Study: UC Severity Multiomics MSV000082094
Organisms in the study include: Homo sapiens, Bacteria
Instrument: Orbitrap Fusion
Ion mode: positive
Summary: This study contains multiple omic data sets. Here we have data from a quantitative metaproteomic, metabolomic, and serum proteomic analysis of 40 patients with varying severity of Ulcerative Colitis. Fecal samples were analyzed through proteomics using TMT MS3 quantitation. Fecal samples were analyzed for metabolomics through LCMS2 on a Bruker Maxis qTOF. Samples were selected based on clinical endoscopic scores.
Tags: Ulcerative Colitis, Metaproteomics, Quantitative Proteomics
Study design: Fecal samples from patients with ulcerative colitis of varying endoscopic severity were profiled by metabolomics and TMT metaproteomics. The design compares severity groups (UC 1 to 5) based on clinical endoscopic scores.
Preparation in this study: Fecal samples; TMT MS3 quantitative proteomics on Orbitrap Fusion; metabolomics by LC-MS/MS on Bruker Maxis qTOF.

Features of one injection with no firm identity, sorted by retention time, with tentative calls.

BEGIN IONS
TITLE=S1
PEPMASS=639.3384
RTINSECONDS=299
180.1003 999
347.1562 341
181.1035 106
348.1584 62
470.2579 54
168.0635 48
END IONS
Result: Ion C34H47N4O8+, likely [M+H]+ of C34H46N4O8; structure open. Likely class: Tetrapyrroles and derivatives. Confidence 0.77.

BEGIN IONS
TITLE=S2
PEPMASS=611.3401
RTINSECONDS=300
293.1832 999
168.1017 820 C9H14NO2+
275.1733 515 C16H23N2O2+
180.1011 319
166.0859 293 C9H12NO2+
294.1871 258
148.0730 196
150.0934 123
169.1021 97
291.1664 77 C11H23N4O5+
292.1682 76 C20H22NO+
276.1740 70
233.1584 68 C9H21N4O3+
303.1671 68
315.0437 64
317.0569 56
316.0404 53
609.3093 51
END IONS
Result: Ion C33H47N4O7+, likely [M+H]+ of C33H46N4O7; structure open. Likely class: Tetrapyrroles and derivatives. Confidence 0.78.

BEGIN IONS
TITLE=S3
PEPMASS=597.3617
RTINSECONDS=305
180.0995 999
305.1807 383 C12H25N4O5+
470.2558 169
430.2655 164 C24H36N3O4+
345.1736 134 C14H25N4O6+
595.3448 112
166.0834 112
168.0986 111 C4H14N3O4+
181.1042 89
306.1851 88
138.0887 62
471.2626 62 C30H35N2O3+
287.1707 59 C12H23N4O4+
288.1538 50 C12H22N3O5+
431.2682 49
293.1786 39
245.1621 36
126.0889 36
END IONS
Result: [M+H]+ of C33H48N4O6; best candidate, uncertain: Stercobilinogen, CCC1C(=O)NC(Cc2[nH]c(Cc3[nH]c(CC4NC(=O)C(C)C4CC)c(C)c3CCC(=O)O)c(CCC(=O)O)c2C)C1C. Likely class: Tetrapyrroles and derivatives. Confidence 0.57.
Ranked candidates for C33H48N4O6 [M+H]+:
  Stercobilinogen, CCC1C(=O)NC(Cc2[nH]c(Cc3[nH]c(CC4NC(=O)C(C)C4CC)c(C)c3CCC(=O)O)c(CCC(=O)O)c2C)C1C: 0.57
  other: 0.43

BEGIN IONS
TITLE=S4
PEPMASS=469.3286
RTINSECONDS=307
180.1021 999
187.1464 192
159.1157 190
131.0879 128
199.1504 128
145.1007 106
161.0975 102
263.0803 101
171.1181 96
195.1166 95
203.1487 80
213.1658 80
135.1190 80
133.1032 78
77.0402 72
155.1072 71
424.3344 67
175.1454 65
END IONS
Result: Composition C30H45O4+; not identified further. A better scan would help confirm this. Much of the strong signal is not assigned to this ion.

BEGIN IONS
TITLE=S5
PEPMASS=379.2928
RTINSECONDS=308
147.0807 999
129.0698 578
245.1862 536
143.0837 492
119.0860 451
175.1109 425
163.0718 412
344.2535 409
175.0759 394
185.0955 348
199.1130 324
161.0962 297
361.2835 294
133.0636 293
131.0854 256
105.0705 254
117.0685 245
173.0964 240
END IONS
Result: Losses from the precursor: H2O to 361.2835. Low-mass fragments fit 131.0854 C10H11+, 129.0698 C10H9+, 119.0860 C9H11+, 105.0705 C8H9+. Formula: undetermined. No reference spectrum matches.

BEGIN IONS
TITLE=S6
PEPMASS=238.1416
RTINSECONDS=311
178.1207 999 C11H16NO+ (C2H4O2 lost)
148.0745 561 C9H10NO+ (C4H10O2 lost)
136.1105 235 C9H14N+
120.0793 191 C8H10N+
109.0646 117 C7H9O+
179.1212 85
121.0865 81 C5H13O3+
112.0521 80
149.0783 70
171.0374 66
150.0892 61
95.0729 60
105.0315 60
109.1016 54 C8H13+
134.0946 53 C9H12N+
108.0815 50 C7H10N+
119.0844 50 C9H11+
END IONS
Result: Ion C13H20NO3+, likely [M+H]+ of C13H19NO3; structure open. Confidence 0.80.

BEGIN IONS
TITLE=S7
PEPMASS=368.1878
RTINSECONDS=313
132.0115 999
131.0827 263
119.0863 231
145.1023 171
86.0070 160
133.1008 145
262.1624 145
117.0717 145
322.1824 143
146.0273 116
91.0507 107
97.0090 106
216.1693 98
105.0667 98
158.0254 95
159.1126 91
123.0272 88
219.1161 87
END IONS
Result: Losses from the precursor: CH2O2 to 322.1824. Low-mass fragments fit 133.1008 C10H13+, 119.0863 C9H11+. Formula: undetermined. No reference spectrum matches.

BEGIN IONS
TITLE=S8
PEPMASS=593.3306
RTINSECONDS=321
180.1013 999
470.2639 250
303.1683 239 C17H23N2O3+
345.1786 136
181.1021 76
305.1842 59 C17H25N2O3+
166.0836 56
126.0880 53
471.2789 47
346.1777 33
END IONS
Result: [M+H]+ of C33H44N4O6; best candidate, uncertain: Urobilinogen, CCC1=C(C)C(Cc2[nH]c(Cc3[nH]c(CC4NC(=O)C(C)=C4CC)c(C)c3CCC(=O)O)c(CCC(=O)O)c2C)NC1=O. Likely class: Tetrapyrroles and derivatives. Confidence 0.60.
Ranked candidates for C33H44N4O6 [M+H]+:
  Urobilinogen, CCC1=C(C)C(Cc2[nH]c(Cc3[nH]c(CC4NC(=O)C(C)=C4CC)c(C)c3CCC(=O)O)c(CCC(=O)O)c2C)NC1=O: 0.60
  CCC1=C(C)C(Cc2[nH]c(Cc3[nH]c(CC4NC(=O)C(CC)=C4C)c(C)c3CCC(=O)O)c(CCC(=O)O)c2C)NC1=O: 0.06
  other: 0.34

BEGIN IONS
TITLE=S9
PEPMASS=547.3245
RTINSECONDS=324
422.2393 999 C25H32N3O3+
255.1446 534 C11H19N4O3+
423.2417 280
547.3232 111 C32H43N4O4+ (precursor)
256.1477 88
271.1368 79 C11H19N4O4+
424.2473 49
300.1797 46
510.0855 39
528.1055 37
END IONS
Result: Ion C32H43N4O4+, likely [M+H]+ of C32H42N4O4; structure open. Likely class: Tetrapyrroles and derivatives. Confidence 0.78.

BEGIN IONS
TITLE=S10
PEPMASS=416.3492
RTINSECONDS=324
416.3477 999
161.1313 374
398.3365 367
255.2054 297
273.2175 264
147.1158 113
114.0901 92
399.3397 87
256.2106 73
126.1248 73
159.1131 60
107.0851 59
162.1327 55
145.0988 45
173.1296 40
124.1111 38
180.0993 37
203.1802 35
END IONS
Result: Composition C27H46NO2+; not identified further. A better scan would help confirm this.

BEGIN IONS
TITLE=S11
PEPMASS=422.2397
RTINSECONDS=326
130.0636 999 C9H8N+
168.1006 188 C9H14NO2+
180.0990 185
131.0658 76
108.0796 55 C7H10N+
181.1010 34
150.0916 30
END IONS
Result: Ion C25H32N3O3+, likely [M+H]+ of C25H31N3O3; structure open. Confidence 0.89.

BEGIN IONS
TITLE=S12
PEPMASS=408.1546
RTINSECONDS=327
263.0782 999
281.0931 103
264.0797 101
180.1004 61
206.0788 59 C11H12NO3+
309.0893 57
205.0933 51
295.1510 49
225.1556 46
235.0797 43
220.0635 42
151.1178 41
91.0527 40 C7H7+
276.0455 39
134.0678 38
336.2724 38
193.0813 37
222.0628 37
END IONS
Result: Ion C22H22N3O5+, likely [M+H]+ of C22H21N3O5; structure open. A better scan would help confirm this. Confidence 0.80.
Ranked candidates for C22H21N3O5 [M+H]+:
  CC(C)C(NC(=O)c1cc2c([nH]c3ccccc32)c(-c2ccc(CO)o2)n1)C(=O)O (in silico): 0.18
  other: 0.82

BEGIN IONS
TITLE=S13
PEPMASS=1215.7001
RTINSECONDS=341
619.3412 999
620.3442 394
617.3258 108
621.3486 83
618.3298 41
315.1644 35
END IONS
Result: Best ion formula, uncertain: C66H96N8NaO12+. This ion alone may not settle the call. Much of the strong signal is not assigned to this ion.

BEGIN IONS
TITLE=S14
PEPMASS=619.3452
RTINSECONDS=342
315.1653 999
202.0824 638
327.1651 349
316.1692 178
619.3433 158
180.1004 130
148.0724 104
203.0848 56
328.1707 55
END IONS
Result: [M+Na]+ of C33H48N4O6, probably Stercobilinogen, CCC1C(=O)NC(Cc2[nH]c(Cc3[nH]c(CC4NC(=O)C(C)C4CC)c(C)c3CCC(=O)O)c(CCC(=O)O)c2C)C1C. Confidence 0.76.
Ranked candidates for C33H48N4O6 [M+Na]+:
  Stercobilinogen, CCC1C(=O)NC(Cc2[nH]c(Cc3[nH]c(CC4NC(=O)C(C)C4CC)c(C)c3CCC(=O)O)c(CCC(=O)O)c2C)C1C: 0.76
  other: 0.24

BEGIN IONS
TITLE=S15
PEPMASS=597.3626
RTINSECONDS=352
180.1015 999
470.2627 218 C26H36N3O5+
345.1766 140
595.3497 128
303.1700 122 C17H23N2O3+
181.1014 120 C14H13+
304.1712 57
277.1074 54
471.2600 38
308.1435 37
298.1656 37
388.2009 35
183.0613 35
139.1114 35
257.1627 35
305.1801 34
123.0459 32
251.1317 32
END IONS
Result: [M+H]+ of C33H48N4O6; best candidate, uncertain: Stercobilinogen, CCC1C(=O)NC(Cc2[nH]c(Cc3[nH]c(CC4NC(=O)C(C)C4CC)c(C)c3CCC(=O)O)c(CCC(=O)O)c2C)C1C. Confidence 0.70.
Ranked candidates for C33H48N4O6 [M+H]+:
  Stercobilinogen, CCC1C(=O)NC(Cc2[nH]c(Cc3[nH]c(CC4NC(=O)C(C)C4CC)c(C)c3CCC(=O)O)c(CCC(=O)O)c2C)C1C: 0.70
  other: 0.30

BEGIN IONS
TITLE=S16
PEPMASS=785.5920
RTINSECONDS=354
357.2762 999 C24H37O2+
358.2730 252
375.2876 152 C24H39O3+
223.1777 106
321.2480 98
221.1534 82 C14H21O2+
492.2464 82
149.1297 76
530.1172 76
384.2071 75
168.0963 70
373.2278 70
136.1215 70
195.1405 68
239.0849 68 C19H11+
393.1580 68
207.0595 65
213.0454 65
END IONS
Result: Best ion formula, uncertain: C48H81O8+. Confidence 0.80.

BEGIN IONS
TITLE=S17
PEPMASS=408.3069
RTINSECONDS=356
309.2555 999 C23H33+ (CH9NO4 lost)
355.2590 657 C24H35O2+ (2 H2O + NH3 lost)
145.0995 520 C11H13+
215.1788 360 C16H23+
199.1494 281
337.2468 258
310.2605 249
161.1313 243 C12H17+
201.1611 194
247.1649 187
213.1637 171 C16H21+
147.1146 169
159.1138 160
171.1163 144 C13H15+
146.1055 142
319.2386 138 C24H31+ (H11NO4 lost)
255.2089 115
149.1325 109 C11H17+
END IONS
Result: [M+NH4]+ of C24H38O4; best candidate, uncertain: 12-Ketolithocholic acid, CC(CCC(=O)O)C1CCC2C3CCC4CC(O)CCC4(C)C3CC(=O)C12C. Likely class: Steroids and steroid derivatives. Confidence 0.55.
Ranked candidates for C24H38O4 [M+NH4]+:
  12-Ketolithocholic acid, CC(CCC(=O)O)C1CCC2C3CCC4CC(O)CCC4(C)C3CC(=O)C12C: 0.55
  7beta-Hydroxy-12-oxo-5beta-cholan-24-oic Acid, CC(CCC(=O)O)C1CCC2C3C(O)CC4CCCCC4(C)C3CC(=O)C12C: 0.07
  3a,7k-chenodeoxy-cholic-acid, CC(CCC(=O)O)C1CCC2C3C(=O)CC4CC(O)CCC4(C)C3CCC12C: 0.06
  other: 0.32

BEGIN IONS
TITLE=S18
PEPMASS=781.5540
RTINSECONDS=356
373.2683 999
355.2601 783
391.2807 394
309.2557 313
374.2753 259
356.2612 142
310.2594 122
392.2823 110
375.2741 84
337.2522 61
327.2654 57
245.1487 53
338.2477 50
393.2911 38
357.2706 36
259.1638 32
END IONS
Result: Composition C48H77O8+; not identified further. Much of the strong signal is not assigned to this ion.

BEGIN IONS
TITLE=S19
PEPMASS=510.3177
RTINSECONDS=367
236.0918 999 C12H14NO4+
201.1635 913 C15H21+
215.1784 609 C16H23+
492.3171 583
149.1315 399 C11H17+
339.2639 385
154.0480 341 C7H8NO3+
243.1774 304
213.1648 297 C16H21+
321.2617 229 C17H37O5+
218.0793 226 C12H12NO3+
175.1501 217
250.1050 214 C13H16NO4+
107.0857 211 C8H11+
199.1514 207
136.0416 195
173.1325 193 C13H17+
105.0723 191
END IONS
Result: Best ion formula, uncertain: C31H44NO5+. Confidence 0.70.
Ranked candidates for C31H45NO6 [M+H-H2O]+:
  CC(CCC(=O)Nc1ccc(O)c(C(=O)O)c1)C1CCC2C3CCC4CC(O)CCC4(C)C3CC(O)C12C (in silico): 0.20
  other: 0.80

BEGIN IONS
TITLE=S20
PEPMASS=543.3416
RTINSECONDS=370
309.2550 999
180.0998 517
355.2617 335 C24H35O2+
496.2848 254
168.1008 227 C9H14NO2+
215.1752 221 C11H23N2O2+
337.2535 183 C24H33O+
145.1007 170 C11H13+
371.1888 163
227.1362 121 C11H19N2O3+
374.2740 121
356.2610 115
176.1507 97
310.2604 94
373.2748 91
138.0967 90
199.1465 90 C15H19+
147.1122 81 C6H15N2O2+
END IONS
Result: Best ion formula, uncertain: C31H47N2O6+. A better scan would help confirm this. Confidence 0.75.

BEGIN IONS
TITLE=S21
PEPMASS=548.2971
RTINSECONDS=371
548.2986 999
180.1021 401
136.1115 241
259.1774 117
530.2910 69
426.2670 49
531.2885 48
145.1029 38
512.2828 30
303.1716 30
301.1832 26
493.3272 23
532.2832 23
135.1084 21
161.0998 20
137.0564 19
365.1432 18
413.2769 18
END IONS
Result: Losses from the precursor: H2O to 530.2910. Low-mass fragments fit 136.1115 C9H14N+. Formula: undetermined. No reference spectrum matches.

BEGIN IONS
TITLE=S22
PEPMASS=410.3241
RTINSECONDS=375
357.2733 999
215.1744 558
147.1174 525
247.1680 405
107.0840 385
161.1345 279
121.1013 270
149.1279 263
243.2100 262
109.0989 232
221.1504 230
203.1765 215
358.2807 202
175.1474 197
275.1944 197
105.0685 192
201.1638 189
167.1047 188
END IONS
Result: Composition C24H44NO4+; not identified further. A better scan would help confirm this. Much of the strong signal is not assigned to this ion.

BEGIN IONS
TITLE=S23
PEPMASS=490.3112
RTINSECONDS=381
372.2498 999
354.2394 429 C23H32NO2+
373.2531 226
242.1154 177 C15H16NO2+
166.0480 116 C8H8NO3+
355.2432 98
135.1151 60 C10H15+
260.1255 57 C15H18NO3+
136.0378 57 C7H6NO2+
326.2440 49
256.1684 46 C17H22NO+
174.0537 43 C10H8NO2+
121.1017 42 C9H13+
150.0541 41 C8H8NO2+
192.0629 39
154.0475 39
176.0677 36
243.1173 35
END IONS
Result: Ion C28H44NO6+, likely [M+H]+ of C28H43NO6; structure open. Confidence 0.81.

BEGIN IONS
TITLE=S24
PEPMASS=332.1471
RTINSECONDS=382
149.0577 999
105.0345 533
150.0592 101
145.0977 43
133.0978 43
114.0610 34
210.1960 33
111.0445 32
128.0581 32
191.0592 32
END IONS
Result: Best ion formula, uncertain: C18H22NO5+. This ion alone may not settle the call. Much of the strong signal is not assigned to this ion.

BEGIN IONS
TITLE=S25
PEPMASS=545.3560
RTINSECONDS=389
492.3087 999 C31H42NO4+ (2 H2O + NH3 lost)
493.3120 429
339.2655 425
236.0909 308 C12H14NO4+
201.1648 185
322.2585 155 C16H36NO5+
229.1648 139
154.0463 136
175.1492 132
161.1300 118
231.1680 115 C11H23N2O3+
245.1986 114 C16H25N2+
177.1302 110
215.1800 107 C16H23+
323.1445 105
107.0859 104 C8H11+
180.0976 101
510.3103 95
END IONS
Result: Best ion formula, uncertain: C31H49N2O6+. Likely class: Steroids and steroid derivatives. Confidence 0.54.
Ranked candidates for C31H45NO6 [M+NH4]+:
  CC(CCC(=O)Nc1ccc(O)c(C(=O)O)c1)C1CCC2C3C(O)CC4CC(O)CCC4(C)C3CCC12C: 0.15
  CC(CCC(=O)O)C1CCC2C3C(O)CC4CC(OC(=O)c5cccc(N)c5O)CCC4(C)C3CCC12C: 0.08
  CC(CCC(=O)O)C1CCC2C3C(O)CC4CC(OC(=O)c5cc(N)ccc5O)CCC4(C)C3CCC12C: 0.07
  CC(CCC(=O)O)C1CCC2C3C(O)CC4CC(OC(=O)c5ccccc5ON)CCC4(C)C3CCC12C: 0.06
  CC(CCC(=O)Oc1ccc(N)cc1C(=O)O)C1CCC2C3C(O)CC4CC(O)CCC4(C)C3CCC12C: 0.05
  other: 0.59
